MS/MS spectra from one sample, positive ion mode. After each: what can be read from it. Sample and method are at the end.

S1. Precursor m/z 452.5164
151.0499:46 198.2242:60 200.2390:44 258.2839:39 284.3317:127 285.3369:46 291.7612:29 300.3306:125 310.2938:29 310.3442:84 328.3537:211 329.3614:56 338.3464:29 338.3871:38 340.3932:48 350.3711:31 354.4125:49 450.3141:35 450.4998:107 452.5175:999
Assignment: Best ion formula, uncertain: C31H66N+. This scan alone may not settle the call. It comes off at 11.7 min.

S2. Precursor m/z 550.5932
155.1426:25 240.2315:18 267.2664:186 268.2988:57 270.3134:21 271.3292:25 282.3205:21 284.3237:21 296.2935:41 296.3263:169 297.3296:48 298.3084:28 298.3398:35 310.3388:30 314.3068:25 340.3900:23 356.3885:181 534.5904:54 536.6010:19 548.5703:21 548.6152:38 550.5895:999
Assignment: Best ion formula, uncertain: C37H76NO+. This scan alone may not settle the call. It comes off at 11.7 min.

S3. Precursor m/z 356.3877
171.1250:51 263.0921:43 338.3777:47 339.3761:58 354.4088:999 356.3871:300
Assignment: Best ion formula, uncertain: C23H50NO+. This scan alone may not settle the call. Some main peaks are unassigned, so the spectrum may be mixed. It comes off at 11.7 min.

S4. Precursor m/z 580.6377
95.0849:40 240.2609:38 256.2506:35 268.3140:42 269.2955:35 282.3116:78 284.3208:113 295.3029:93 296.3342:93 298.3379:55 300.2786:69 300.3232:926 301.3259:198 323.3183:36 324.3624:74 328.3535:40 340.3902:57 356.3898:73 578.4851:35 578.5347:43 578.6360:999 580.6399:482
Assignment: Best ion formula, uncertain: C39H82NO+. This scan alone may not settle the call. It comes off at 11.7 min.

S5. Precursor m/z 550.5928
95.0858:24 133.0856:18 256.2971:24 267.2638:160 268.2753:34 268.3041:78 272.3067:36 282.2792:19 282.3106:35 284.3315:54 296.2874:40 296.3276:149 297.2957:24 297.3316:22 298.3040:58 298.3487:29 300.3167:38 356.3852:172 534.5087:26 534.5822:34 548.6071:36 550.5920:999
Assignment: Best ion formula, uncertain: C37H76NO+. This scan alone may not settle the call. It comes off at 11.7 min.

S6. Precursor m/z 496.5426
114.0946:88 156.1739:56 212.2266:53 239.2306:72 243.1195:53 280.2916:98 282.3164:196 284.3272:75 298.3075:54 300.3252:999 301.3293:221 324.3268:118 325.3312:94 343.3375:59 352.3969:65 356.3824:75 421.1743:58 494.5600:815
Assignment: The ion is C33H70NO+. This scan alone may not settle the call. It comes off at 11.8 min.
Annotated peaks: 300.3252 C19H42NO+; 282.3164 C19H40N+

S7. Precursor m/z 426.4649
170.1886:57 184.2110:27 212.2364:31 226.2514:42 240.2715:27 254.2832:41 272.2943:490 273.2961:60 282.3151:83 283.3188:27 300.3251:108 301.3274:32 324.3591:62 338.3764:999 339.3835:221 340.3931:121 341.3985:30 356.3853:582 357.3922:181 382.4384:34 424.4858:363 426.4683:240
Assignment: The ion is C28H60NO+. This scan alone may not settle the call. It comes off at 11.8 min.

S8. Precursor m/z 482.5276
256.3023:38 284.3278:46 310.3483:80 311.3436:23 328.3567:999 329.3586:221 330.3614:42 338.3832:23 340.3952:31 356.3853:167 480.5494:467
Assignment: The ion is C32H68NO+. This scan alone may not settle the call. It comes off at 11.8 min.
Annotated peaks: 328.3567 C21H46NO+; 310.3483 C21H44N+

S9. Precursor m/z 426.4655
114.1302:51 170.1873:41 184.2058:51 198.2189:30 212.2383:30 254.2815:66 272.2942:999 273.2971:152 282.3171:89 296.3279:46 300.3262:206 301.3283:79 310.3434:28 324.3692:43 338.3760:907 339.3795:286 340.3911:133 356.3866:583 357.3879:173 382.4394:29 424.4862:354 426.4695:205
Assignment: The ion is C28H60NO+. This scan alone may not settle the call. It comes off at 11.9 min.

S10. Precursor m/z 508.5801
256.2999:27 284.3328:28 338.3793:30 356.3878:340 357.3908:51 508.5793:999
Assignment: Best ion formula, uncertain: C35H74N+. This scan alone may not settle the call. It comes off at 12.0 min.

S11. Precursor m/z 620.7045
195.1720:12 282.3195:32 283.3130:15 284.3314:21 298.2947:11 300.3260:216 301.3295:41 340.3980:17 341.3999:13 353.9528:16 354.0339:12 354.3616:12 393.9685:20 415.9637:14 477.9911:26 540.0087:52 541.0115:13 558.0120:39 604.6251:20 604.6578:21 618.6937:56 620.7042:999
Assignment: Reads as inorganic or metal-containing ion. This scan alone may not settle the call. It comes off at 12.0 min.

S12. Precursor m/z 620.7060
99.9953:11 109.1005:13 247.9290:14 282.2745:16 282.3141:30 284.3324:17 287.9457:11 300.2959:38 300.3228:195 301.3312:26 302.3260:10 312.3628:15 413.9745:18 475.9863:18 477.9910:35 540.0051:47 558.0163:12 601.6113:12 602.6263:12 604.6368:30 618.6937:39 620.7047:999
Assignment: Reads as inorganic or metal-containing ion. This scan alone may not settle the call. It comes off at 12.0 min.

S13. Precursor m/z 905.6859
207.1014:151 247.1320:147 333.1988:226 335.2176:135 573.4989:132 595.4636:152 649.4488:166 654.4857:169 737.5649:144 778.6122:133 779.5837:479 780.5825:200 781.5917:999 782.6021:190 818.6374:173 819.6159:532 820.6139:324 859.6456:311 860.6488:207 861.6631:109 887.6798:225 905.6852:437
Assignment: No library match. No confident formula. Precursor loses H2O to 887.6798, C2H6O to 859.6456. It comes off at 12.0 min.

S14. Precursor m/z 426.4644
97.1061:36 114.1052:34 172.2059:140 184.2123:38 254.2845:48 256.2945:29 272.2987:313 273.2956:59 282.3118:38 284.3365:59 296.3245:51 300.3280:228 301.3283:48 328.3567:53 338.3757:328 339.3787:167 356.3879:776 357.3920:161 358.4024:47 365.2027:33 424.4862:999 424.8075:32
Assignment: Best ion formula, uncertain: C28H60NO+. This scan alone may not settle the call. It comes off at 12.1 min.

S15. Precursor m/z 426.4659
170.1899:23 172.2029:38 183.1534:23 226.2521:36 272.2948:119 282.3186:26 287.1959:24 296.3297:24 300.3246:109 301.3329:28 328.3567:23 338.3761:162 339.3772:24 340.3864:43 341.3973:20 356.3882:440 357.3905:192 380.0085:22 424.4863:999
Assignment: The ion is C28H60NO+. This scan alone may not settle the call. It comes off at 12.1 min.

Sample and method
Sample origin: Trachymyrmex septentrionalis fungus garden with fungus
Mass spectrometer: maXis
Extract: dichloromethane-methanol 2:1
Material: fungus garden
Strain: JKS1884
Method: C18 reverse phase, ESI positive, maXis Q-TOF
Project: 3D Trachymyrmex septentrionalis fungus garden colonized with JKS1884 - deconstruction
